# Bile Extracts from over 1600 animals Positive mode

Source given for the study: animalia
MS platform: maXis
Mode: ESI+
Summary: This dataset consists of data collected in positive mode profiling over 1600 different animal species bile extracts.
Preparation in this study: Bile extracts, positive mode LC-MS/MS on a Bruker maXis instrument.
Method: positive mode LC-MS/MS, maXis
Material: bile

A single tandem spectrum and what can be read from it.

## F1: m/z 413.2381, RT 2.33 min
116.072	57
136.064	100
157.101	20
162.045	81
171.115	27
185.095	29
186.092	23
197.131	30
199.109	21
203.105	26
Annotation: Low-mass fragments fit 116.072 C5H10NO2+. Formula: undetermined. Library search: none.
